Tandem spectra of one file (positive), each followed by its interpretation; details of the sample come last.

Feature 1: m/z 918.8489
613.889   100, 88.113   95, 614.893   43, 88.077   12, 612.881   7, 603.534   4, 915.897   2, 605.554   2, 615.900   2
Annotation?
Best ion formula, uncertain: C58H112NO6+. Observed at 619 s.

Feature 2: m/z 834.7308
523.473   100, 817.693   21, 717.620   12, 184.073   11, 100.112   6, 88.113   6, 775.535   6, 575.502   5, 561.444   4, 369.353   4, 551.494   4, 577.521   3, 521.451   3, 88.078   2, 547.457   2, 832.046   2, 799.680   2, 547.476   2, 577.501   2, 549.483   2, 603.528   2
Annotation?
Fragments with one fitting formula: 100.112 C6H14N+, 88.113 C5H14N+. Formula: undetermined. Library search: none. Observed at 575 s.

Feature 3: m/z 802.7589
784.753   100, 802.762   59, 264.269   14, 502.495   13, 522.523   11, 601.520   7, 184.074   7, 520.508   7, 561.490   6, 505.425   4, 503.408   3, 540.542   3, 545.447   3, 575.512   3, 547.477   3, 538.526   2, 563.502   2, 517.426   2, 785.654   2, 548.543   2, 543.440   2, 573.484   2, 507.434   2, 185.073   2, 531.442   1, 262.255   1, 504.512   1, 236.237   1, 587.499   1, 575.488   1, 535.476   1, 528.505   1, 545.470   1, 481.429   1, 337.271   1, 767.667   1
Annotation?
[M+H]+ of C52H99NO4; a weak lead is CCCCCCCCC=CCCCCCCCC(=O)OCC(NC(=O)CCCCCCCCCCCCCCC)C(O)C=CCCCCCCCCCCCCC or something close to it. Observed at 575 s.
Peak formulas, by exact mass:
  802.762 precursor
  784.753 C52H98NO3+ loss of H2O
  561.490 C36H65O4+
  522.523 C34H68NO2+
  520.508 C34H66NO2+
  505.425 C32H57O4+
  264.269 C18H34N+
Possible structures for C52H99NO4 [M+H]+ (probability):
  CCCCCCCCC=CCCCCCCCC(=O)OCC(NC(=O)CCCCCCCCCCCCCCC)C(O)C=CCCCCCCCCCCCCC: 0.51
  CCCCCCCCC=CCCCCCCCC(=O)NC(COC(=O)CCCCCCCCCCCCCCC)C(O)C=CCCCCCCCCCCCCC: 0.16
  none of these: 0.33

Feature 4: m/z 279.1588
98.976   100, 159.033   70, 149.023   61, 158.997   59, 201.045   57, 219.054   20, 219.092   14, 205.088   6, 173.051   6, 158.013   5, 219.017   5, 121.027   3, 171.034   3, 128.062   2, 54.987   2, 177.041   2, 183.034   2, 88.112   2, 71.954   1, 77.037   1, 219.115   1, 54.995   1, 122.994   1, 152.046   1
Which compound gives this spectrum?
Reads as calcium adduct ion (CaC10H27N2O4+). Observed at 651 s.

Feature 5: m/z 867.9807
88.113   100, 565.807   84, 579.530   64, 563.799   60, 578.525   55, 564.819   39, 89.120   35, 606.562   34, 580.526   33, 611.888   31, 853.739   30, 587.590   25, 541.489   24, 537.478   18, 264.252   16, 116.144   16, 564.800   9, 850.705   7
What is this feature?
Fragments with one fitting formula: 116.144 C7H18N+, 88.113 C5H14N+. Formula: undetermined. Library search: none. Observed at 601 s.

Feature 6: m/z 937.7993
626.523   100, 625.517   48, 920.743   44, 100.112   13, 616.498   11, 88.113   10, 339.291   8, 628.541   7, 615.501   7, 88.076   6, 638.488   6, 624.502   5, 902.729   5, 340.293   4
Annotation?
Best ion formula, uncertain: C60H106NO6+. What was isolated is the M+1 isotope of that ion. Observed at 584 s.

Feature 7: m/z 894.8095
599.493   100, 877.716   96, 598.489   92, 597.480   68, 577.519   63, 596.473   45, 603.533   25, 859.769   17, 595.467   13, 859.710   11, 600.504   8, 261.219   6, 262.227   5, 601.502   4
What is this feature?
Best ion formula, uncertain: C55H108NO7+. A better scan would help confirm this. Observed at 576 s.

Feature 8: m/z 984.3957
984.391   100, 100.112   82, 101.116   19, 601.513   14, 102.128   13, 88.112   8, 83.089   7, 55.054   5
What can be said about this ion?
Fragments with one fitting formula: 102.128 C6H16N+, 100.112 C6H14N+, 88.112 C5H14N+, 55.054 C4H7+. Formula: undetermined. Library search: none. Observed at 627 s.

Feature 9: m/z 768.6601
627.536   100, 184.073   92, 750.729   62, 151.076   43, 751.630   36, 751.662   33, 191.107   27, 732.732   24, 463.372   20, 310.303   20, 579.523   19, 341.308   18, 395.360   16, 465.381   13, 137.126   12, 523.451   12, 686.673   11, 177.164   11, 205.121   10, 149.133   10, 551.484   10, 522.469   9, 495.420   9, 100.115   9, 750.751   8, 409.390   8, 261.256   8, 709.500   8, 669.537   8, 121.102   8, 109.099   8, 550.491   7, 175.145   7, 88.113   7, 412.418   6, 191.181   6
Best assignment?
Fragments with one fitting formula: 149.133 C11H17+, 121.102 C9H13+, 88.113 C5H14N+. Formula: undetermined. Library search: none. Observed at 570 s.

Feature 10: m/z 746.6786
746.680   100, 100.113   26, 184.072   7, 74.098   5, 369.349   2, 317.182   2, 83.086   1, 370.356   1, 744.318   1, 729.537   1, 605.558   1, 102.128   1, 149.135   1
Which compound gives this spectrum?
Best ion formula, uncertain: C51H88NO2+. Observed at 629 s.
Peak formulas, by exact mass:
  746.680 precursor
  83.086 C6H11+

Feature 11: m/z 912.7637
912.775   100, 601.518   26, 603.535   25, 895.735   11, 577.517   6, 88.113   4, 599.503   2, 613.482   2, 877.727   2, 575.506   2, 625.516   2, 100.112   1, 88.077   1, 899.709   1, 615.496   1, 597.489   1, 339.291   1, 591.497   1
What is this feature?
Best ion formula, uncertain: C57H102NO7+. Observed at 588 s.
Peak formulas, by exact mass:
  912.775 precursor
  895.735 C57H99O7+ loss of NH3
  877.727 C57H97O6+ loss of H2O + NH3
  625.516 C41H69O4+
  615.496 C39H67O5+
  613.482 C39H65O5+
  603.535 C39H71O4+
  601.518 C39H69O4+
  599.503 C39H67O4+
  577.517 C37H69O4+
  575.506 C37H67O4+

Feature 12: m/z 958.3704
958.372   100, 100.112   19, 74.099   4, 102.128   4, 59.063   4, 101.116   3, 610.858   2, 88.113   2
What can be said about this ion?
Fragments with one fitting formula: 102.128 C6H16N+, 100.112 C6H14N+, 88.113 C5H14N+. Formula: undetermined. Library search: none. Observed at 625 s.

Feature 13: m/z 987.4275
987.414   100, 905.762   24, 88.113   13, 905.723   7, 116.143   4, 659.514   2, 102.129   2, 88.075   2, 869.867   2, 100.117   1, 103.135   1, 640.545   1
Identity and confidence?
Fragments with one fitting formula: 116.143 C7H18N+, 88.113 C5H14N+, 88.075 C4H10NO+. Formula: undetermined. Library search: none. Observed at 627 s.

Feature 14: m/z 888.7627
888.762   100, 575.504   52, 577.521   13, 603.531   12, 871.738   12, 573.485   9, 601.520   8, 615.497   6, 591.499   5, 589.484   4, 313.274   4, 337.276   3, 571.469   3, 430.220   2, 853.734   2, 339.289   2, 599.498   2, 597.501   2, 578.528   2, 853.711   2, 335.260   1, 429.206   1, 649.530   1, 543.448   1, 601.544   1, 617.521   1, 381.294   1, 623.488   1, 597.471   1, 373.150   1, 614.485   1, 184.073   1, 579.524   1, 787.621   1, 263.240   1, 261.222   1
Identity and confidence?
Best ion formula, uncertain: C55H102NO7+. Class: Glycerolipids. Observed at 570 s.
Peak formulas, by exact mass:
  888.762 precursor
  871.738 C55H99O7+ loss of NH3
  853.734 C55H97O6+ loss of H2O + NH3
  615.497 C39H67O5+
  601.520 C39H69O4+
  591.499 C37H67O5+
  589.484 C37H65O5+
  577.521 C37H69O4+
  575.504 C37H67O4+
  573.485 C37H65O4+
  571.469 C37H63O4+
  339.289 C21H39O3+
  337.276 C21H37O3+
  313.274 C19H37O3+

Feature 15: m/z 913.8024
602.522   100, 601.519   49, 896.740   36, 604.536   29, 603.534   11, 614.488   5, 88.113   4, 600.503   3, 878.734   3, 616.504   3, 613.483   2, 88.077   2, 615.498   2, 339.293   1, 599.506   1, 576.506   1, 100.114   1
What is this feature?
Ion formula C58H106NO6+; adduct and structure open. What was isolated is the M+1 isotope of that ion. Observed at 586 s.

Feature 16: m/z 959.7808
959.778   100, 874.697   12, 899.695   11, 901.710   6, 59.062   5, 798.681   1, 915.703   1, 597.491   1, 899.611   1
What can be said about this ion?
Best ion formula, uncertain: C61H103N2O6+. This ion alone may not settle the call. Observed at 589 s.
Peak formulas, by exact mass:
  959.778 precursor
  901.710 C57H93N2O6+ loss of C4H10
  899.695 C58H93NO6+•
  874.697 C56H92NO6+ loss of C5H11N
  798.681 C54H88NO3+

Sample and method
Organism or sample type: Homo sapiens
Sample metadata: material: plasma; treatment: peak exercise; clinical group: scleroderma, high risk, borderline pulmonary pressures; method: reversed-phase LC-MS, positive mode, QTOF
Study: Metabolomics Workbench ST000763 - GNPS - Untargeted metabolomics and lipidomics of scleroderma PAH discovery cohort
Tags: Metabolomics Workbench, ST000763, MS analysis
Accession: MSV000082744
